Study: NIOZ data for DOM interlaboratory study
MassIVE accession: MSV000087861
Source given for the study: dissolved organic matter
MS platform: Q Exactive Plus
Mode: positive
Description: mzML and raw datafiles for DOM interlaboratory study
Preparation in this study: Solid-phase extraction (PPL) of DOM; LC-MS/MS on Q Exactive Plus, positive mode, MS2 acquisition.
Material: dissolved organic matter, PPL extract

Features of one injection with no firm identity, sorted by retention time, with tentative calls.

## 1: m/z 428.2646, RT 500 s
strong (>30%): 165.091 [C10H13O2+] 197.117 [C11H17O3+] 83.050 [C5H7O+]
medium (5-30%): 95.050 [C6H7O+] 109.065 [C7H9O+] 157.086 [C8H13O3+] 123.081 [C8H11O+] 95.086 [C7H11+] 125.060 [C7H9O2+] 139.112 [C9H15O+] 140.107 [C8H14NO+] 161.096 [C11H13O+] 214.144 [C11H20NO3+] 317.211 [C20H29O3+] 221.118 [C13H17O3+] 137.096 [C9H13O+] 285.185 [C19H25O2+] 107.086 [C8H11+] 189.091 [C12H13O2+] 133.101 [C10H13+] 392.242 179.143 [C12H19O+] 93.070 [C7H9+] 254.175 215.128 [C11H19O4+] 163.112 [C11H15O+] 121.101 [C9H13+] 203.107 [C13H15O2+] 235.133 [C14H19O3+] 179.107 [C11H15O2+] 102.055 [C4H8NO2+] 360.217 207.101 [C12H15O3+] 143.070 [C7H11O3+]
weak (<5%): 76.040 [C2H6NO2+] 97.065 [C6H9O+]
Assignment: Likely formula C22H37NO7 ([M+H]+, ion C22H38NO7+).

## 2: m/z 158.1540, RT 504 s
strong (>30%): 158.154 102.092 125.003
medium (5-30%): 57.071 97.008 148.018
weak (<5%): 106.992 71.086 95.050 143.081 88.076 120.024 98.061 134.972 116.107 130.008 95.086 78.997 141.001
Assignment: Likely formula C9H19NO ([M+H]+, ion C9H20NO+).

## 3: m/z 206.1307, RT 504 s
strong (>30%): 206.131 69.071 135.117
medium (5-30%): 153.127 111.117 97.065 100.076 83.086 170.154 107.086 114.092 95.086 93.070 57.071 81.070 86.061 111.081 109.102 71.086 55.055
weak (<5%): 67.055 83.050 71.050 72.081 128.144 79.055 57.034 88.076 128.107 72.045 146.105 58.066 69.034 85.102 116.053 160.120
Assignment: Losses from the precursor: HCl to 170.154. Fragments with one fitting formula: 170.154 C10H20NO+, 153.127 C10H17O+, 135.117 C10H15+, 128.144 C8H18N+, 114.092 C6H12NO+, 111.117 C8H15+, 111.081 C7H11O+, 109.102 C8H13+, 107.086 C8H11+, 100.076 C5H10NO+, 97.065 C6H9O+, 95.086 C7H11+, 93.070 C7H9+, 88.076 C4H10NO+, 86.061 C4H8NO+, 83.086 C6H11+, 83.050 C5H7O+, 81.070 C6H9+, 79.055 C6H7+, 72.081 C4H10N+, 71.086 C5H11+, 71.050 C4H7O+, 69.071 C5H9+.

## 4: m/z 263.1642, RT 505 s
strong (>30%): 249.108 263.164 [C16H23O3+ precursor] 203.107 [C13H15O2+ (loss of C3H8O)]
medium (5-30%): 189.091 [C12H13O2+ (loss of C4H10O)] 231.101 203.143 [C14H19O+ (loss of C2H4O2)] 175.112 [C12H15O+ (loss of C4H8O2)] 245.154 [C16H21O2+ (loss of H2O)] 161.096 [C11H13O+] 203.070 157.101 [C12H13+] 217.122 [C14H17O2+ (loss of C2H6O)] 119.086 [C9H11+] 189.127 [C13H17O+ (loss of C3H6O2)] 221.152 147.080 [C10H11O+] 185.096 [C13H13O+ (loss of C3H10O2)] 145.101 [C11H13+] 133.101 [C10H13+] 107.086 [C8H11+] 245.117 175.076 [C11H11O2+ (loss of C5H12O)] 143.086 [C11H11+] 231.137 159.117 [C12H15+] 147.117 [C11H15+] 185.132 [C14H17+ (loss of C2H6O3)] 81.070 [C6H9+] 121.101 [C9H13+] 109.065 [C7H9O+] 95.086 [C7H11+] 93.070 [C7H9+] 105.070 [C8H9+] 95.050 [C6H7O+] 161.133 [C12H17+] 171.117 [C13H15+ (loss of C3H8O3)]
Assignment: Composition C16H23O3+; not identified further.

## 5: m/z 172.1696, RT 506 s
strong (>30%): 172.170 [C10H22NO+ precursor]
medium (5-30%): 116.107 [C6H14NO+ (loss of C4H8)] 130.159 [C8H20N+ (loss of C2H2O)] 60.045 [C2H6NO+] 57.071 [C4H9+] 148.977
weak (<5%): 73.029 58.074 74.097 [C4H12N+ (loss of C6H10O)] 109.101 [C8H13+ (loss of C2H9NO)] 74.032 125.961 84.089 89.071 144.089 72.045 [C3H6NO+] 157.097 69.070 [C5H9+] 102.063 102.092 [C5H12NO+ (loss of C5H10)] 67.055 107.950 83.086 130.966 139.018 101.060 89.940 55.055 70.074 88.076
Assignment: Tentatively N,N-Dibutylacetamide, CCCCN(CCCC)C(C)=O (C10H21NO, [M+H]+).
Ranked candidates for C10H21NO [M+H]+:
N,N-Dibutylacetamide, CCCCN(CCCC)C(C)=O, p=0.64
other, p=0.36

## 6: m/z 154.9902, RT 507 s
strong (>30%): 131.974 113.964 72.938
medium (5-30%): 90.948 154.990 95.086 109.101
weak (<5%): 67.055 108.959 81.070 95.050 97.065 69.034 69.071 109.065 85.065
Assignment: Reads as inorganic or metal-containing ion.

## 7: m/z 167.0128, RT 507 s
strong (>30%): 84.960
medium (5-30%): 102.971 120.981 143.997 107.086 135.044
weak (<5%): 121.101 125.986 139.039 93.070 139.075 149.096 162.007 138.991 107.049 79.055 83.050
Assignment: Reads as inorganic or metal-containing ion.

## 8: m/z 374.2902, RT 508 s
strong (>30%): 60.045 [C2H6NO+]
medium (5-30%): 160.133 [C8H18NO2+] 173.118 [C9H17O3+] 225.148 187.133 [C10H19O3+] 193.122 [C12H17O2+] 142.123 [C8H16NO+] 228.160 [C12H22NO3+] 342.173 196.134 [C11H18NO2+]
weak (<5%): 99.081 [C6H11O+] 109.101 [C8H13+] 125.096 155.107 246.171 139.112 314.179 342.266 203.128 215.165 107.086 81.070 356.193 133.102 83.086 93.070 314.143
Assignment: Likely formula C20H39NO5 ([M+H]+, ion C20H40NO5+).

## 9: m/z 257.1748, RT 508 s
strong (>30%): 225.148 [C13H21O3+ (loss of CH4O)] 109.065 [C7H9O+] 207.138 [C13H19O2+ (loss of CH6O2)] 147.117 [C11H15+]
medium (5-30%): 197.132 197.097 107.086 [C8H11+] 113.060 [C6H9O2+] 161.133 [C12H17+ (loss of C2H8O4)] 119.086 [C9H11+] 57.034 [C3H5O+] 193.123 [C12H17O2+ (loss of C2H8O2)] 169.101 [C13H13+ (loss of CH12O4)] 133.101 [C10H13+] 179.143 [C12H19O+ (loss of C2H6O3)] 81.071 [C6H9+] 95.086 [C7H11+] 165.091 95.050 [C6H7O+] 105.070 [C8H9+] 229.122 137.096 [C9H13O+] 211.149 183.117 123.081 [C8H11O+] 93.070 [C7H9+] 211.114 151.112 [C10H15O+] 215.107 239.164 [C14H23O3+ (loss of H2O)] 193.086 175.112 [C12H15O+ (loss of C2H10O3)] 171.117 [C13H15+ (loss of CH10O4)] 109.102 [C8H13+] 131.086 [C10H11+] 121.101 [C9H13+]
Assignment: Likely formula C14H24O4 ([M+H]+, ion C14H25O4+).

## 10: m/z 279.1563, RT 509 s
strong (>30%): 279.158 [C14H24NaO4+ precursor]
medium (5-30%): 219.138 247.133 219.101 201.128 [C14H17O+ (loss of H7NaO3)] 145.101 [C11H13+] 95.086 [C7H11+] 159.117 [C12H15+] 173.096 [C12H13O+] 159.080 [C11H11O+] 163.076 261.149 131.086 [C10H11+] 173.133 [C13H17+] 191.107 [C12H15O2+ (loss of C2H9NaO2)] 229.122 205.122 [C13H17O2+ (loss of CH7NaO2)] 119.086 [C9H11+] 187.112 [C13H15O+ (loss of CH9NaO3)]
weak (<5%): 107.086 [C8H11+] 233.153 205.086 187.075 201.091 121.101 [C9H13+] 177.091 [C11H13O2+] 81.071 [C6H9+] 133.101 [C10H13+] 149.096 [C10H13O+] 109.065 [C7H9O+] 105.070 [C8H9+] 135.081 [C9H11O+] 123.081 [C8H11O+] 163.112 [C11H15O+] 247.095 161.096 [C11H13O+]
Assignment: Best ion formula, uncertain: C14H24NaO4+. This ion alone may not settle the call.

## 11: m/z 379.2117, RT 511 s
strong (>30%): 379.211 [C21H31O6+ precursor] 149.060 [C9H9O2+] 273.112 287.128 203.107 [C13H15O2+] 361.202 [C21H29O5+ (loss of H2O)] 227.107 255.102 245.117 [C15H17O3+] 329.175 [C20H25O4+ (loss of CH6O2)] 269.153 109.065 [C7H9O+] 69.034 [C4H5O+] 259.133 [C16H19O3+] 191.070 [C11H11O3+] 221.117 119.086 [C9H11+] 241.123 311.163
medium (5-30%): 217.122 301.143 [C18H21O4+ (loss of C3H10O2)] 231.101 157.101 [C12H13+] 199.112 [C14H15O+] 263.127 305.139 [C17H21O5+ (loss of C4H10O)] 213.127 [C15H17O+] 213.091 347.149 137.096 [C9H13O+] 133.101 [C10H13+] 185.096 [C13H13O+] 145.101 [C11H13+] 107.086 [C8H11+] 121.101 [C9H13+] 81.070 [C6H9+]
Assignment: Likely formula C21H30O6 ([M+H]+, ion C21H31O6+).

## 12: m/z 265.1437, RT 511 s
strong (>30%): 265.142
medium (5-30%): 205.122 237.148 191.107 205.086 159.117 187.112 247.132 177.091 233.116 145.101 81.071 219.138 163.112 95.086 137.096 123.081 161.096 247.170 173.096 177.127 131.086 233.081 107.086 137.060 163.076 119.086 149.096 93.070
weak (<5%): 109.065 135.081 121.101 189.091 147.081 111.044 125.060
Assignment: Losses from the precursor: C2H4O2 to 205.122, C6H10O4 to 119.086. Fragments with one fitting formula: 163.112 C11H15O+, 159.117 C12H15+, 149.096 C10H13O+, 147.081 C10H11O+, 145.101 C11H13+, 137.096 C9H13O+, 135.081 C9H11O+, 131.086 C10H11+, 125.060 C7H9O2+, 123.081 C8H11O+, 121.101 C9H13+, 119.086 C9H11+, 111.044 C6H7O2+, 109.065 C7H9O+, 107.086 C8H11+, 95.086 C7H11+, 93.070 C7H9+, 81.071 C6H9+.

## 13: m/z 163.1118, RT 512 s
strong (>30%): 163.112 [C11H15O+ precursor] 140.030 105.034 [C7H5O+ (loss of C4H10)]
medium (5-30%): 107.086 [C8H11+ (loss of C3H4O)] 145.101 [C11H13+ (loss of H2O)] 93.070 [C7H9+ (loss of C4H6O)] 79.055 [C6H7+ (loss of C5H8O)] 121.101 [C9H13+ (loss of C2H2O)] 135.081 [C9H11O+ (loss of C2H4)] 135.117 [C10H15+ (loss of CO)] 119.086 [C9H11+ (loss of C2H4O)] 117.070 [C9H9+ (loss of C2H6O)] 91.055 [C7H7+ (loss of C4H8O)] 67.055 [C5H7+ (loss of C6H8O)] 121.065 [C8H9O+ (loss of C3H6)] 105.070 [C8H9+ (loss of C3H6O)] 107.049 [C7H7O+ (loss of C4H8)]
weak (<5%): 81.070 [C6H9+ (loss of C5H6O)] 139.982 145.065 135.045 138.034 122.019 95.050 [C6H7O+ (loss of C5H8)] 55.019 [C3H3O+] 69.071 [C5H9+ (loss of C6H6O)] 95.086 69.034 97.065 55.055 85.065 83.050 130.078 133.102 103.055
Assignment: Composition C11H15O+; not identified further.

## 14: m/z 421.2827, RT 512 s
strong (>30%): 262.253 [C18H32N+] 289.293 94.066 [C6H8N+]
medium (5-30%): 93.070 [C7H9+] 343.153 142.026 [C2H9NO4P+] 81.070 [C6H9+] 361.163 119.086 [C9H11+] 389.157 280.263 [C18H34NO+] 329.136 283.132 269.119 105.070 [C8H9+] 107.086 [C8H11+] 288.291 [C17H38NO2+] 133.101 [C10H13+] 255.137 311.126 241.123 95.086 [C7H11+] 121.101 [C9H13+] 329.175 109.101 [C8H13+] 227.107 [C15H15O2+] 91.055 [C7H7+] 269.149 123.081 [C8H11O+] 371.189 163.075 [C10H11O2+] 311.162 287.127 371.145 135.080 [C9H11O+] 79.055 [C6H7+]
Assignment: Best ion formula, uncertain: C20H42N2O5P+. A better scan would help confirm this.

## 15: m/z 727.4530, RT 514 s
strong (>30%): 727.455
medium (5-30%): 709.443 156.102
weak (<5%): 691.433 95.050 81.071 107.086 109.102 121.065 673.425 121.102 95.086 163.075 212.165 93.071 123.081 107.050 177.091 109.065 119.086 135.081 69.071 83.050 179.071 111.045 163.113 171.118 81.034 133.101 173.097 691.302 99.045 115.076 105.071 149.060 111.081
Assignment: Ranked ion formulas (unconfirmed): C41H63N2O9+ (91% of fragment height). If right, neutral C41H62N2O9, [M+H]+. If C41H63N2O9+: assigned ions: 709.443 C41H61N2O8+, 691.433 C41H59N2O7+, 673.425 C41H57N2O6+, 212.165 C12H22NO2+, 179.071 C10H11O3+, 177.091 C11H13O2+, 173.097 C12H13O+, 171.118 C13H15+, 163.113 C11H15O+, 163.075 C10H11O2+, 156.102 C8H14NO2+, 149.060 C9H9O2+, 135.081 C9H11O+, 133.101 C10H13+, 123.081 C8H11O+, 121.102 C9H13+, 121.065 C8H9O+, 119.086 C9H11+, 115.076 C6H11O2+, 111.081 C7H11O+, 111.045 C6H7O2+, 109.102 C8H13+, 109.065 C7H9O+, 107.086 C8H11+, 107.050 C7H7O+, 105.071 C8H9+, 99.045 C5H7O2+, 95.086 C7H11+, 95.050 C6H7O+, 93.071 C7H9+, 83.050 C5H7O+, 81.071 C6H9+, 81.034 C5H5O+, 69.071 C5H9+. Losses from the precursor: H2O to 709.443, 2 H2O to 691.433.

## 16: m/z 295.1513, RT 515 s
strong (>30%): 295.152 [C14H24NaO5+ precursor]
medium (5-30%): 109.065 [C7H9O+] 95.050 [C6H7O+] 235.130 [C12H20NaO3+ (loss of C2H4O2)] 175.112 [C12H15O+] 263.164 95.086 [C7H11+] 217.123 [C14H17O2+ (loss of H7NaO3)] 133.101 [C10H13+] 245.154 203.107 [C13H15O2+ (loss of CH9NaO3)] 123.081 [C8H11O+] 161.096 [C11H13O+] 81.071 [C6H9+] 119.086 [C9H11+] 189.127 [C13H17O+] 189.091 [C12H13O2+] 109.102 [C8H13+] 107.086 [C8H11+] 147.117 [C11H15+] 121.101 [C9H13+] 263.129 217.158 147.080 [C10H11O+] 151.075 [C9H11O2+] 157.101 [C12H13+] 105.070 [C8H9+]
weak (<5%): 145.101 [C11H13+] 93.070 [C7H9+] 221.114 [C11H18NaO3+ (loss of C3H6O2)] 203.143 [C14H19O+ (loss of H5NaO4)] 245.117 149.096 [C10H13O+] 175.076 [C11H11O2+] 171.117 [C13H15+] 277.217
Assignment: Likely formula C14H24O5 ([M+Na]+, ion C14H24NaO5+). This ion alone may not settle the call.
